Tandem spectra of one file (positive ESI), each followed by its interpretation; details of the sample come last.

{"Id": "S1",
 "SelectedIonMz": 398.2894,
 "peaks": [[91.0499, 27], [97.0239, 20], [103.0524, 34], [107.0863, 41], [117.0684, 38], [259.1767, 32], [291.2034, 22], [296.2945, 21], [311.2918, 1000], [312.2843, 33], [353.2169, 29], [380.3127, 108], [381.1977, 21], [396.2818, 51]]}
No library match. Tentative formulas, best first: C22H40NO5+ (56% of fragment height). RT = 1389 s

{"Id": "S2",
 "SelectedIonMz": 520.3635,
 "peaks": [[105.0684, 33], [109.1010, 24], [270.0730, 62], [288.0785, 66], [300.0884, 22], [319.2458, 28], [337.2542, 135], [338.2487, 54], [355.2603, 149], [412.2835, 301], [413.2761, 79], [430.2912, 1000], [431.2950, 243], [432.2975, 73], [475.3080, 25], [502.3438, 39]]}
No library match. Tentative formulas, best first: C30H50NO6+ (82% of fragment height). If C30H50NO6+: peaks explained: 430.2912 C26H40NO4+, 355.2603 C24H35O2+, 338.2487 C16H36NO6+, 337.2542 C17H37O6+. RT = 1395 s

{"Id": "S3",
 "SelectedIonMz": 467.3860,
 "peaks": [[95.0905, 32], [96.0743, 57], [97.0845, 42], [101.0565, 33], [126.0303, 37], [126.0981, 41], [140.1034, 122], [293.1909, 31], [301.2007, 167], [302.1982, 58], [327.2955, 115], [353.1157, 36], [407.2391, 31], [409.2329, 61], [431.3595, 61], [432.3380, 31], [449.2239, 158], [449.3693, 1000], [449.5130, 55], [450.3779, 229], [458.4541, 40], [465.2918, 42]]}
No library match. Tentative formulas, best first: C27H51N2O4+ (38% of fragment height). Neutral losses: H2O to 449.3693. RT = 1396 s

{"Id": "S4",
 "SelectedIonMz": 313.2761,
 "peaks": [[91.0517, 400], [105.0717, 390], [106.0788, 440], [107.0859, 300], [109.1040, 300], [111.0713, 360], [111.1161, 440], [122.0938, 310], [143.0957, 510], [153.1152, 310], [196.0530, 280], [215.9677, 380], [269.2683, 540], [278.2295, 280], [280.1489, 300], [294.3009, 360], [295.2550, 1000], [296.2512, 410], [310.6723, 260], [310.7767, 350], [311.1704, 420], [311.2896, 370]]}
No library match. No confident formula. By mass alone: 111.1161 C8H15+, 107.0859 C8H11+. RT = 1401 s

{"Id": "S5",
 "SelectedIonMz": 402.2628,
 "peaks": [[91.0491, 679], [95.0790, 241], [103.0524, 240, "C8H7+"], [105.0686, 1000, "C8H9+"], [107.0518, 345], [109.0948, 182], [115.0526, 575, "C9H7+"], [116.0581, 205], [117.0676, 812, "C9H9+"], [119.0746, 363], [128.0602, 261], [129.0684, 533, "C10H9+"], [131.0831, 350, "C10H11+"], [141.0673, 175, "C11H9+"], [143.0847, 236, "C11H11+"], [321.2136, 155], [331.2043, 157, "C24H27O+ loss of H9NO3"], [349.2145, 581, "C24H29O2+ loss of 2 H2O + NH3"], [350.2178, 218], [351.2297, 220], [367.2226, 730, "C24H31O3+ loss of H2O + NH3"], [368.2297, 271]]}
Tentative composition C24H36NO4+. (p = 0.60). RT = 1410 s

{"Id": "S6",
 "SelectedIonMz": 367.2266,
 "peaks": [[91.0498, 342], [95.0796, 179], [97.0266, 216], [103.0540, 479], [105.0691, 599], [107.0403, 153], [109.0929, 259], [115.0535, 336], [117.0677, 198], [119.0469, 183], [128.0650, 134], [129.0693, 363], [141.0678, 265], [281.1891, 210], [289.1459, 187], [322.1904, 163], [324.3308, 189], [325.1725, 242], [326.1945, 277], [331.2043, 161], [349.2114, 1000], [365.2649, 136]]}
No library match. Tentative formulas, best first: C22H32NaO3+ (74% of fragment height). Neutral losses: H2O to 349.2114, 2 H2O to 331.2043. RT = 1410 s

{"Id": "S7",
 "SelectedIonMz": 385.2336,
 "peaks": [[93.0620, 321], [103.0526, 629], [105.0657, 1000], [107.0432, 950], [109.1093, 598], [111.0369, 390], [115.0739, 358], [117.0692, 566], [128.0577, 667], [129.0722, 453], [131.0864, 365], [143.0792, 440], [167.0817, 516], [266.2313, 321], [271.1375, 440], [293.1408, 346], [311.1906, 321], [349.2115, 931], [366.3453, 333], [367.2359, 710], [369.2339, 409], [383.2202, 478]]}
Tentative composition C24H33O4+. This ion alone may not settle the call. Some main peaks are unassigned, so the spectrum may be mixed. RT = 1411 s

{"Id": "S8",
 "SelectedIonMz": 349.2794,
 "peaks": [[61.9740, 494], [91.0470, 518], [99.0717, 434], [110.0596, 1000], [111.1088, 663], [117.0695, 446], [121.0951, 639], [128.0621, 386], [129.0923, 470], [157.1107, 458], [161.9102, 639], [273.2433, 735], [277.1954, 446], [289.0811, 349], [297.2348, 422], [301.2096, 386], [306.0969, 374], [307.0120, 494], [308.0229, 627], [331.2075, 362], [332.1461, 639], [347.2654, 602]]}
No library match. No confident formula. By mass alone: 121.0951 C4H13N2O2+. RT = 1414 s

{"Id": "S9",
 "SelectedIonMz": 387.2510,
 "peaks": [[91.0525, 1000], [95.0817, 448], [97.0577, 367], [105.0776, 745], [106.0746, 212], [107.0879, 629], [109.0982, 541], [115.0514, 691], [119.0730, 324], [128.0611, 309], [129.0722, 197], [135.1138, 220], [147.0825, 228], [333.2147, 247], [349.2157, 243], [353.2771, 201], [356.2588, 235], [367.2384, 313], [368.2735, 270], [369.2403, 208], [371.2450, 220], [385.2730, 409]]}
Tentative composition C22H36NaO4+. Some main peaks are unassigned, so the spectrum may be mixed. RT = 1416 s

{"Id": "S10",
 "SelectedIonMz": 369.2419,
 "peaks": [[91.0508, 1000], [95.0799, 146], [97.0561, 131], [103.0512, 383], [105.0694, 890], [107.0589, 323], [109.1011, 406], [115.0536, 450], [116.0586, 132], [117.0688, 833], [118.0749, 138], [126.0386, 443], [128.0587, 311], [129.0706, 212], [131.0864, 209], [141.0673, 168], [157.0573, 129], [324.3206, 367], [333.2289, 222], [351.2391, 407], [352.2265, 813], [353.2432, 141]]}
Tentative composition C24H33O3+. May be an in-source fragment. Some main peaks are unassigned, so the spectrum may be mixed. RT = 1418 s

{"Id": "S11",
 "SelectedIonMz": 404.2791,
 "peaks": [[91.0501, 514], [105.0678, 880, "C8H9+"], [107.0685, 324, "C4H11O3+"], [109.0974, 447], [115.0535, 398, "C9H7+"], [116.0590, 174], [117.0680, 1000, "C9H9+"], [119.0816, 373], [128.0601, 377], [129.0682, 906, "C10H9+"], [131.0810, 346], [133.0954, 254], [135.1129, 144], [141.0687, 209, "C11H9+"], [142.0766, 291], [143.0817, 154], [157.0919, 284], [323.2338, 145, "C23H31O+ loss of CH7NO3"], [333.2198, 302, "C24H29O+ loss of H9NO3"], [351.2299, 937, "C24H31O2+ loss of 2 H2O + NH3"], [352.2332, 218], [369.2395, 364, "C24H33O3+ loss of H2O + NH3"]]}
Tentative composition C24H38NO4+. (p = 0.78). RT = 1419 s

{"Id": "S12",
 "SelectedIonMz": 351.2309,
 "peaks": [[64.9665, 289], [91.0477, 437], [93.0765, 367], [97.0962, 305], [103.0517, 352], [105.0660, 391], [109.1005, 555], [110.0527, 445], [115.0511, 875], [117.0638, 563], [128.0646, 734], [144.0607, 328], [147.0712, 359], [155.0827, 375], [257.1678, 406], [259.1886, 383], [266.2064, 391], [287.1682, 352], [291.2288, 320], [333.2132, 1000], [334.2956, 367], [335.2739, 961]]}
Tentative composition C24H31O2+. May be an in-source fragment. Some main peaks are unassigned, so the spectrum may be mixed. RT = 1419 s

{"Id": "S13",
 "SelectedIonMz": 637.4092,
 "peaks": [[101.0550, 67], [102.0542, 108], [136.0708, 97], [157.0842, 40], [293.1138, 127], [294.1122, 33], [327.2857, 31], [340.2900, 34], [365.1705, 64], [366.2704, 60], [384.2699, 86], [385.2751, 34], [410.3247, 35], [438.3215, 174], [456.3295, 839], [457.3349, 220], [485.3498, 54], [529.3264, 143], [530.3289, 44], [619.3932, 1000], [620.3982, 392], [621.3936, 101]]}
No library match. No confident formula. Neutral losses: H2O to 619.3932. By mass alone: 102.0542 C4H8NO2+. RT = 1431 s

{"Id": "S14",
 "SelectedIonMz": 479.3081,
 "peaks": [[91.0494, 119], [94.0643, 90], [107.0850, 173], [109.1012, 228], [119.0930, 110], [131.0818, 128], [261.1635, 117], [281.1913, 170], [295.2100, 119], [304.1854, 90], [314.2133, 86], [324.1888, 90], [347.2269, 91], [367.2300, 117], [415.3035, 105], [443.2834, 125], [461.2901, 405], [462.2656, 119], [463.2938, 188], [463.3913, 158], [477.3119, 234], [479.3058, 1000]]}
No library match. No confident formula. Neutral losses: 2 H2O to 443.2834. By mass alone: 109.1012 C8H13+. RT = 1446 s

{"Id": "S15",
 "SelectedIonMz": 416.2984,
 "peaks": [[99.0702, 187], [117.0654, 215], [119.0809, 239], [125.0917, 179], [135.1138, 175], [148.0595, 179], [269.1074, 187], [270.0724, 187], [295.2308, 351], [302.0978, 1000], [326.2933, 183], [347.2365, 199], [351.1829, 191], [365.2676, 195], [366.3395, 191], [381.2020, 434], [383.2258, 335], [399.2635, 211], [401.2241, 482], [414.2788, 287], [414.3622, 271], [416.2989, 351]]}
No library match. No confident formula. RT = 1447 s

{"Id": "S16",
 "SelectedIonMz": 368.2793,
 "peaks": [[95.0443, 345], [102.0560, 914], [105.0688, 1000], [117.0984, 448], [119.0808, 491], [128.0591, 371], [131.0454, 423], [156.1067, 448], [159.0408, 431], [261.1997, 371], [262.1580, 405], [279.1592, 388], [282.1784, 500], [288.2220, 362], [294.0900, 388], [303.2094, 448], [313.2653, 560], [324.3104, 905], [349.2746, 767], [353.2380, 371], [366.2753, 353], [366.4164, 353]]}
Tentative composition C21H38NO4+. Some main peaks are unassigned, so the spectrum may be mixed. RT = 1455 s

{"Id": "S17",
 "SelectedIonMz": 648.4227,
 "peaks": [[95.0815, 21], [102.0509, 78], [119.0441, 22], [130.0421, 29], [136.0747, 199, "C8H10NO+"], [278.1364, 28], [295.1642, 1000, "C15H23N2O4+"], [296.1653, 224], [297.1711, 20], [299.1599, 33], [354.2622, 169], [355.2630, 29], [399.2465, 125], [517.3195, 85], [631.4243, 21]]}
[M+H]+ of C35H57N3O8; a weak lead is CCCCCCCCCCCCCCCC(=O)NC(Cc1ccc(O)cc1)C(=O)NC(CC(=O)O)C(=O)NC(CC(C)C)C(=O)O or something close to it. (p = 0.50). RT = 1458 s

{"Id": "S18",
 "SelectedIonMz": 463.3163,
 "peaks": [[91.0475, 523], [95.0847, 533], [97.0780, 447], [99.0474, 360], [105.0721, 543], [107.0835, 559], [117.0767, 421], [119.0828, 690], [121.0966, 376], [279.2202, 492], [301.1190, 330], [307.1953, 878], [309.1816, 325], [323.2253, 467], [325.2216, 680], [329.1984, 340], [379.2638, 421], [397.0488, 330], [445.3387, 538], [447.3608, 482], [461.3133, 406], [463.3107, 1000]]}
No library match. No confident formula. RT = 1462 s

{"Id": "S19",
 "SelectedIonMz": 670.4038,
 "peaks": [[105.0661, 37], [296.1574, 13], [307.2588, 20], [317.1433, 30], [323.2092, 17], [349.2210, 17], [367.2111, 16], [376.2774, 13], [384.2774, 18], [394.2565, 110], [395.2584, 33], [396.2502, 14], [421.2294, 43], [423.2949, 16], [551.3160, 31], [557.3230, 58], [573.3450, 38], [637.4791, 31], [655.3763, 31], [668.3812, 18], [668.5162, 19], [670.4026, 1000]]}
Tentative composition C35H57N3NaO8+. This ion alone may not settle the call. (p = 0.75). RT = 1464 s

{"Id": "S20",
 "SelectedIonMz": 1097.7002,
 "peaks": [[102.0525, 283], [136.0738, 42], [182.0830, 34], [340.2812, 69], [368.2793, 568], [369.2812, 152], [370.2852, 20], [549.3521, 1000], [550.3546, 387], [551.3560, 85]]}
Composition C60H97N4O14+; not identified further. This ion alone may not settle the call. Some main peaks are unassigned, so the spectrum may be mixed. RT = 1473 s

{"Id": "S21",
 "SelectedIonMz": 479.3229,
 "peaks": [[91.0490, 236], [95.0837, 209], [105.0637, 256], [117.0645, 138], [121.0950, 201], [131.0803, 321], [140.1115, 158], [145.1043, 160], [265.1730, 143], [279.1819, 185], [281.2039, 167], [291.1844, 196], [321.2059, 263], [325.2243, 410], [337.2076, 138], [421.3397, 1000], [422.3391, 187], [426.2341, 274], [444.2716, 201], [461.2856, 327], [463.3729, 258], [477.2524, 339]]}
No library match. No confident formula. By mass alone: 121.0950 C4H13N2O2+, 105.0637 C3H9N2O2+. RT = 1477 s

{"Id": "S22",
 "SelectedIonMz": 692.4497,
 "peaks": [[102.0523, 139], [119.0469, 46], [121.0631, 25], [136.0748, 427, "C8H10NO+"], [137.0781, 37], [268.2621, 23], [295.1649, 1000], [296.1674, 183], [297.1699, 30], [370.2904, 37], [398.2890, 331, "C22H40NO5+"], [399.2905, 89], [561.3490, 135], [562.3523, 54], [674.4353, 24]]}
Tentative composition C37H62N3O9+. (p = 0.51). RT = 1478 s

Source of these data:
Species: Bacillus velezensis
Mass spectrometer: micrOTOF-Q II
Study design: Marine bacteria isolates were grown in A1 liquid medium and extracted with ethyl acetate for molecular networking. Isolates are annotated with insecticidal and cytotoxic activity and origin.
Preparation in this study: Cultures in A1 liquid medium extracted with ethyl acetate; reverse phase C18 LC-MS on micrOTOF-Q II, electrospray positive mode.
Sample metadata: extract: ethyl acetate; insecticidal activity class: C; medium: A1 liquid medium; method: C18 reverse phase, ESI positive, micrOTOF-Q II; material: bacterial culture extract
Study: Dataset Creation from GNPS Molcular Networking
Keywords: Marine, Bacteria
